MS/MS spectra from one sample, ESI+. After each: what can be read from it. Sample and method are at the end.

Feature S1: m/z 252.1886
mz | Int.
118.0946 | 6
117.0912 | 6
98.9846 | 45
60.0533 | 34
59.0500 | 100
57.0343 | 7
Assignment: Ion C12H27O5+, likely [M+H]+ of C12H26O5; structure open. Class: Organooxygen compounds. The selected precursor is its M+1 isotope peak. Retention 6.0 min.

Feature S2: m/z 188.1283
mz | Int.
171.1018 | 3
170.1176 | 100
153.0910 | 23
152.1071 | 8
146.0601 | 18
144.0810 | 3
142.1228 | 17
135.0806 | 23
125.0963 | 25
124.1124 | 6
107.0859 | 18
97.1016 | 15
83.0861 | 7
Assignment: [M+H]+ of C9H17NO3; best candidate, uncertain: 9-amino-9-oxononanoic acid, NC(=O)CCCCCCCC(=O)O. Class: Fatty Acyls. Retention 6.0 min.
Peak formulas, by exact mass: 170.1176 C9H16NO2+; 153.0910 C9H13O2+; 152.1071 C9H14NO+; 142.1228 C8H16NO+; 135.0806 C9H11O+; 125.0963 C8H13O+; 124.1124 C8H14N+; 107.0859 C8H11+; 97.1016 C7H13+; 83.0861 C6H11+
Candidates for C9H17NO3 [M+H]+, with the chance of each: 9-amino-9-oxononanoic acid, NC(=O)CCCCCCCC(=O)O (0.52); 8-amino-7-oxononanoic acid, CC(N)C(=O)CCCCCC(=O)O (0.07); 8-amino-2-methyl-8-oxooctanoic acid, CC(CCCCCC(N)=O)C(=O)O (0.05); other (0.36)

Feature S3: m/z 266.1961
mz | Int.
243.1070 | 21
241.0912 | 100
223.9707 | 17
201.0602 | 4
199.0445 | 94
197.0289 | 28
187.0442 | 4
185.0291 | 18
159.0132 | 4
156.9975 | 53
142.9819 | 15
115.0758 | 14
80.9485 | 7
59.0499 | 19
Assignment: Low-mass fragments fit 59.0499 C3H7O+. Retention 6.1 min.

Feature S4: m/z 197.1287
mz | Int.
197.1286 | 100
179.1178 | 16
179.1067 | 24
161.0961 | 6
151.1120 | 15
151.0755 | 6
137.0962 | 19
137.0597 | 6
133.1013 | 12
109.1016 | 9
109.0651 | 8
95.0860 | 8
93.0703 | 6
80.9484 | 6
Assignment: Best ion formula, uncertain: C10H17N2O2+. Retention 6.1 min.
Peak formulas, by exact mass: 197.1286 C10H17N2O2+ precursor; 179.1178 C10H15N2O+; 151.0755 C9H11O2+; 137.0962 C9H13O+; 137.0597 C8H9O2+; 109.1016 C8H13+; 109.0651 C7H9O+; 95.0860 C7H11+; 93.0703 C7H9+

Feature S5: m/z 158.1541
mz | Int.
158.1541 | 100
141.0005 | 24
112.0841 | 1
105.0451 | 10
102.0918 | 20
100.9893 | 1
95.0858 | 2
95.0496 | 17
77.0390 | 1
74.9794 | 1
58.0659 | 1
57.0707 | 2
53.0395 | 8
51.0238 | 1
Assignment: Ion C9H20NO+, likely [M+H]+ of C9H19NO; structure open. Retention 6.1 min.

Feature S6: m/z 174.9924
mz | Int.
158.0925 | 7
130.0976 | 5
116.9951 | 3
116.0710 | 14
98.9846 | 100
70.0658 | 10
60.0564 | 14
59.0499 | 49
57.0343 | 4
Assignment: No confident match or formula. Retention 6.2 min.

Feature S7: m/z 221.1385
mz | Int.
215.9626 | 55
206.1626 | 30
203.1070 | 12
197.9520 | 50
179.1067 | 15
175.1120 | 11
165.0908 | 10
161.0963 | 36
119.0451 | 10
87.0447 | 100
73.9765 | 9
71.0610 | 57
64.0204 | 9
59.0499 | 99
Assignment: Best ion formula, uncertain: C10H21O5+. Retention 6.2 min.

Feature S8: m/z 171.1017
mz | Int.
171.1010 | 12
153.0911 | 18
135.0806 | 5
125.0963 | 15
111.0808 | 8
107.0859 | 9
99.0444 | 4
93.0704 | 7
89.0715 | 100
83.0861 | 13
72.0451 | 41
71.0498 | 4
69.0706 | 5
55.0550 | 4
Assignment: Ion C9H15O3+, likely [M+H]+ of C9H14O3; structure open. Retention 6.3 min.

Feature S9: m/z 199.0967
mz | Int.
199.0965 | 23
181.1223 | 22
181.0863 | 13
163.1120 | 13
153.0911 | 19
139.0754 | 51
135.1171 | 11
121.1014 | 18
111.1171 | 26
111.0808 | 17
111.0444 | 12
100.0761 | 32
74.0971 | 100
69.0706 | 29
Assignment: Ion C10H15O4+, likely [M+H]+ of C10H14O4; structure open. Retention 6.3 min.
Peak formulas, by exact mass: 199.0965 C10H15O4+ precursor; 181.0863 C10H13O3+; 153.0911 C9H13O2+; 139.0754 C8H11O2+; 121.1014 C9H13+; 111.1171 C8H15+; 111.0808 C7H11O+; 111.0444 C6H7O2+; 69.0706 C5H9+

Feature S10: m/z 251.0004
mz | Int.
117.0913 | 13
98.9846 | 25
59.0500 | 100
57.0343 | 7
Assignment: No annotation. Retention 6.4 min.

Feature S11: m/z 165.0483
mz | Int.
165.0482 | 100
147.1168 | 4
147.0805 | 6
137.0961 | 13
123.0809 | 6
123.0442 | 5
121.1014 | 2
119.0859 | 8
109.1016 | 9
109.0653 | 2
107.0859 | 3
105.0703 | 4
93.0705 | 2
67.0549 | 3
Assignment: Low-mass fragments fit 105.0703 C8H9+. Retention 6.4 min.

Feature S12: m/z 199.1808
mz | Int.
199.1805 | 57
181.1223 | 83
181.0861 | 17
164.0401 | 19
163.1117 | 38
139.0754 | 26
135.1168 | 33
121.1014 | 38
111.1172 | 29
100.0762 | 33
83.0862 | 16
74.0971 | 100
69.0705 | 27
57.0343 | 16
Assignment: Best ion formula, uncertain: C11H23N2O+. The call may need more than this one scan. Retention 6.6 min.
Peak formulas, by exact mass: 199.1805 C11H23N2O+ precursor; 135.1168 C10H15+; 121.1014 C9H13+; 111.1172 C8H15+; 100.0762 C5H10NO+; 83.0862 C6H11+; 74.0971 C4H12N+; 69.0705 C5H9+; 57.0343 C3H5O+

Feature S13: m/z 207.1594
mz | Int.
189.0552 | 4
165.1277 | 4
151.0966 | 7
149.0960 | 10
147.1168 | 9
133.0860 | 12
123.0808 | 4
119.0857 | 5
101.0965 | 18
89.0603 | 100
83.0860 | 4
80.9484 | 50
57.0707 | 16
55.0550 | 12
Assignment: [M+H]+ of C10H22O4; probably Triethylene glycol monobutyl ether, CCCCOCCOCCOCCO or a near isomer. Class: Organooxygen compounds. Retention 6.7 min.
Peak formulas, by exact mass: 151.0966 C6H15O4+; 133.0860 C6H13O3+; 119.0857 C9H11+; 101.0965 C6H13O+; 89.0603 C4H9O2+; 83.0860 C6H11+; 57.0707 C4H9+; 55.0550 C4H7+
Candidates for C10H22O4 [M+H]+, with the chance of each: Triethylene glycol monobutyl ether, CCCCOCCOCCOCCO (0.20); other (0.80)

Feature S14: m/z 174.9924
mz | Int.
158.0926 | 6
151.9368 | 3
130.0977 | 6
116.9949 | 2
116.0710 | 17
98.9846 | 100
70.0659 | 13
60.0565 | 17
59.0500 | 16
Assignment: Unassigned. Retention 6.8 min.

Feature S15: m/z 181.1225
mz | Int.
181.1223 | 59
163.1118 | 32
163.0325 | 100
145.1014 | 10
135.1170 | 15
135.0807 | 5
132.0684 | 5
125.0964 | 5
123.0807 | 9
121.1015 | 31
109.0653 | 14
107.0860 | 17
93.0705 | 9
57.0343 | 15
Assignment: Composition C11H17O2+; not identified further. Retention 6.9 min.
Peak formulas, by exact mass: 181.1223 C11H17O2+ precursor; 163.1118 C11H15O+; 145.1014 C11H13+; 135.1170 C10H15+; 135.0807 C9H11O+; 125.0964 C8H13O+; 123.0807 C8H11O+; 121.1015 C9H13+; 109.0653 C7H9O+; 107.0860 C8H11+; 93.0705 C7H9+; 57.0343 C3H5O+

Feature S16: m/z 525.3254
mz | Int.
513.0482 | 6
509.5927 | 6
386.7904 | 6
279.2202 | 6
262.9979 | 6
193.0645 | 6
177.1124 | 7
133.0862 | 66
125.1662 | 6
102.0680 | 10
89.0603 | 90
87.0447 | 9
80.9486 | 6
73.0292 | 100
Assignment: Tentative formulas, best first: C29H49O6S+ (score 0.11, explains 70%). Low-mass fragments fit 133.0862 C6H13O3+, 89.0603 C4H9O2+, 87.0447 C4H7O2+, 73.0292 C3H5O2+. Commonly read as 133.0862 (polyethylene glycol unit), 89.0603 (polyethylene glycol unit), though other structures fit. Retention 6.9 min.

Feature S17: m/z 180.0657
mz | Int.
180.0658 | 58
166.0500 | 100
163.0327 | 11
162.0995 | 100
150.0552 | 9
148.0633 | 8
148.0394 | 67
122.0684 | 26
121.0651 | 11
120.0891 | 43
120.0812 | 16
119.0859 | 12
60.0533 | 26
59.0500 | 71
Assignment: Ion C9H10NO3+, likely [M+H]+ of C9H9NO3; structure open. Retention 6.9 min.
Peak formulas, by exact mass: 180.0658 C9H10NO3+ precursor; 166.0500 C8H8NO3+; 150.0552 C8H8NO2+; 148.0394 C8H6NO2+; 121.0651 C8H9O+; 59.0500 C3H7O+
Candidates for C9H9NO3 [M+H]+, with the chance of each: methyl 5-ethenyl-6-oxo-1H-pyridine-3-carboxylate, C=Cc1cc(C(=O)OC)c[nH]c1=O (0.07); methyl 3-methyl-4H-furo[3,2-b]pyrrole-5-carboxylate, COC(=O)c1cc2occ(C)c2[nH]1 (0.05); methyl 5-(cyanomethyl)-2-methylfuran-3-carboxylate, COC(=O)c1cc(CC#N)oc1C (0.03); other (0.85)

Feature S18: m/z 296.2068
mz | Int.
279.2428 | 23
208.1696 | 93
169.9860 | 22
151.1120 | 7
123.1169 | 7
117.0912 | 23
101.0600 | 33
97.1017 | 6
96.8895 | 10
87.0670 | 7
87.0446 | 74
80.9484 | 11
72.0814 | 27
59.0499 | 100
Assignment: Composition C13H30NO6+; not identified further. A better scan would help confirm this. Retention 7.0 min.
Peak formulas, by exact mass: 151.1120 C10H15O+; 123.1169 C9H15+; 117.0912 C6H13O2+; 101.0600 C5H9O2+; 97.1017 C7H13+; 87.0446 C4H7O2+; 59.0499 C3H7O+

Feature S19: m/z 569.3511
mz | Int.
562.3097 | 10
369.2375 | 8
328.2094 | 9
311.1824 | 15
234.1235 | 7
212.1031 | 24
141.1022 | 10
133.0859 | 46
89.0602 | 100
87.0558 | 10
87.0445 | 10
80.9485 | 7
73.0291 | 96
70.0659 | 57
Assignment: Low-mass fragments fit 89.0602 C4H9O2+, 87.0558 C3H7N2O+, 87.0445 C4H7O2+, 73.0291 C3H5O2+, 70.0659 C4H8N+. Commonly read as 89.0602 (polyethylene glycol unit), 70.0659 (proline immonium), though other structures fit. Retention 7.0 min.

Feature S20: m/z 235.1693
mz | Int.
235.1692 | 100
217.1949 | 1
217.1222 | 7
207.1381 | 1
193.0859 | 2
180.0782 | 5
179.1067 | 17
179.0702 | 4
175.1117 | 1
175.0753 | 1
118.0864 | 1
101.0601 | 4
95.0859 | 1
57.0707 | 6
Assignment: Ion C15H23O2+, likely [M+H]+ of C15H22O2; structure open. Retention 7.1 min.
Peak formulas, by exact mass: 235.1692 C15H23O2+ precursor; 207.1381 C13H19O2+; 179.1067 C11H15O2+; 175.1117 C12H15O+; 101.0601 C5H9O2+; 95.0859 C7H11+; 57.0707 C4H9+
Candidates for C15H22O2 [M+H]+, with the chance of each: 3,5-Ditert-butyl-4-hydroxybenzaldehyde, CC(C)(C)c1cc(C=O)cc(C(C)(C)C)c1O (0.09); 3,5-Di-tert-butylsalicylaldehyde, CC(C)(C)c1cc(C=O)c(O)c(C(C)(C)C)c1 (0.07); methyl 4-(2,3-dimethylpentan-2-yl)benzoate, CCC(C)C(C)(C)c1ccc(C(=O)OC)cc1 (0.05); other (0.79)

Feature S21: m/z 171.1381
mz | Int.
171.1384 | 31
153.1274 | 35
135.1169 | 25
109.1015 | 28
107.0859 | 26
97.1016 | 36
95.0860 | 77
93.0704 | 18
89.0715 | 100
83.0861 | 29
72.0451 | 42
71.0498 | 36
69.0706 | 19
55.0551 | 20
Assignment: Ion C10H19O2+, likely [M+H]+ of C10H18O2; structure open. Retention 7.3 min.
Peak formulas, by exact mass: 171.1384 C10H19O2+ precursor; 153.1274 C10H17O+; 135.1169 C10H15+; 109.1015 C8H13+; 107.0859 C8H11+; 97.1016 C7H13+; 95.0860 C7H11+; 93.0704 C7H9+; 83.0861 C6H11+; 71.0498 C4H7O+; 69.0706 C5H9+; 55.0551 C4H7+

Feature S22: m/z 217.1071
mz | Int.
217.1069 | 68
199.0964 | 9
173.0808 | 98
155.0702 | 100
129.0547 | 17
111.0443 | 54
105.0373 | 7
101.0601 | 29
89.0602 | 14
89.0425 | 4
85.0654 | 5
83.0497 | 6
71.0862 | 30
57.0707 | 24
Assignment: Tentatively Lactone G (AA-DEG), O=C1CCCCC(=O)OCCOCCO1 or a related isomer (C10H16O5, [M+H]+). Retention 7.5 min.
Peak formulas, by exact mass: 217.1069 C10H17O5+ precursor; 199.0964 C10H15O4+; 173.0808 C8H13O4+; 155.0702 C8H11O3+; 129.0547 C6H9O3+; 111.0443 C6H7O2+; 101.0601 C5H9O2+; 89.0602 C4H9O2+; 85.0654 C5H9O+; 83.0497 C5H7O+; 71.0862 C5H11+; 57.0707 C4H9+
Candidates for C10H16O5 [M+H]+, with the chance of each: Lactone G (AA-DEG), O=C1CCCCC(=O)OCCOCCO1 (0.30); other (0.70)

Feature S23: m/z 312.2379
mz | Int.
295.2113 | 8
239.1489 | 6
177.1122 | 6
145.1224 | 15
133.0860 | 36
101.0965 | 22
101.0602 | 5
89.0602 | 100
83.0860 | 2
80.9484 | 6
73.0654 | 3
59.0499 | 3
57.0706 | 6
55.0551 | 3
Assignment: Likely 2-[2-[2-[2-(2-butoxyethoxy)ethoxy]ethoxy]ethoxy]ethanol, CCCCOCCOCCOCCOCCOCCO (C14H30O6, [M+NH4]+). Class: Organooxygen compounds. Retention 7.5 min.
Peak formulas, by exact mass: 295.2113 C14H31O6+; 239.1489 C10H23O6+ (*OCCOCCOCCOCCOCCO); 145.1224 C8H17O2+ (*CCOCCOCCCC); 133.0860 C6H13O3+ (*CCOCCOCCO); 101.0965 C6H13O+ (*CCOCCCC); 101.0602 C5H9O2+; 89.0602 C4H9O2+ (*CCOCCO); 57.0706 C4H9+ (*CCCC)
Candidates for C14H30O6 [M+NH4]+, with the chance of each: 2-[2-[2-[2-(2-butoxyethoxy)ethoxy]ethoxy]ethoxy]ethanol, CCCCOCCOCCOCCOCCOCCO (0.74); other (0.26)

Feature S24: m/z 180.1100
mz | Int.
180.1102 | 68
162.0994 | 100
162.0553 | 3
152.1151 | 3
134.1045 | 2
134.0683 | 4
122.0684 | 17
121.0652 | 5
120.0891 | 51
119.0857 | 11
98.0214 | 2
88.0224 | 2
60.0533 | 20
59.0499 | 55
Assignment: Composition C11H15O2+; not identified further. The selected precursor is its M+1 isotope peak. Retention 7.5 min.

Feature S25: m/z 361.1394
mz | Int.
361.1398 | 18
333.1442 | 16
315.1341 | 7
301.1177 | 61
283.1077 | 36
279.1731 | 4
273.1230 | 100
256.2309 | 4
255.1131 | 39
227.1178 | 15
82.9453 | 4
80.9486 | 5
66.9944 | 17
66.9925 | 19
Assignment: Ion C18H21N2O6+, likely [M+H]+ of C18H20N2O6; structure open. Retention 7.5 min.

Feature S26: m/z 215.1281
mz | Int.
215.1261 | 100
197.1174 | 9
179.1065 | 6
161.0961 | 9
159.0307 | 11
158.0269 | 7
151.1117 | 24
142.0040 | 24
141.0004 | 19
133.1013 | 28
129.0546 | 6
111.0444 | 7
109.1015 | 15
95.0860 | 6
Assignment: Losses from the precursor: H2O to 197.1174, 2 H2O to 179.1065, 3 H2O to 161.0961, CH2O2 + H2O to 151.1117. Low-mass fragments fit 111.0444 C6H7O2+, 109.1015 C8H13+, 95.0860 C7H11+. Retention 7.6 min.

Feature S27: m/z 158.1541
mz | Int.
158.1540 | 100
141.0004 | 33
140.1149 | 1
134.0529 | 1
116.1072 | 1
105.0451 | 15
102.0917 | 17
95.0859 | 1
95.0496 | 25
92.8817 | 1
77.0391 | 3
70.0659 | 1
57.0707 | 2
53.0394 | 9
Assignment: Ion C9H20NO+, likely [M+H]+ of C9H19NO; structure open. Retention 7.7 min.

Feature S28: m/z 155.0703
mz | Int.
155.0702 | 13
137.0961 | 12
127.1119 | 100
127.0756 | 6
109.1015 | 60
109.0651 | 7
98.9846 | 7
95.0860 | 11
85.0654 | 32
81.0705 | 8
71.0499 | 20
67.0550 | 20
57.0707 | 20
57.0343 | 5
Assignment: Ion C8H11O3+, likely [M+H]+ of C8H10O3; structure open. Some main peaks are unassigned, so the spectrum may be mixed. Retention 7.7 min.

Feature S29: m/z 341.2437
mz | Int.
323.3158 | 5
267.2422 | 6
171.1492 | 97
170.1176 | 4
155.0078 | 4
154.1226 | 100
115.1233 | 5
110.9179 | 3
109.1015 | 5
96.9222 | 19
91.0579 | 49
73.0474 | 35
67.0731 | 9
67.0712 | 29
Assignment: Best ion formula, uncertain: C18H33N2O4+. Retention 7.8 min.
Peak formulas, by exact mass: 171.1492 C9H19N2O+; 154.1226 C9H16NO+; 115.1233 C6H15N2+; 109.1015 C8H13+

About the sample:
Organism listed for the study: Bathymodiolus antarcticus|1684310
Instrument: Q Exactive
Preparation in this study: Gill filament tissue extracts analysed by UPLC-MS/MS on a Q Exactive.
Sample: material: gill filament
Data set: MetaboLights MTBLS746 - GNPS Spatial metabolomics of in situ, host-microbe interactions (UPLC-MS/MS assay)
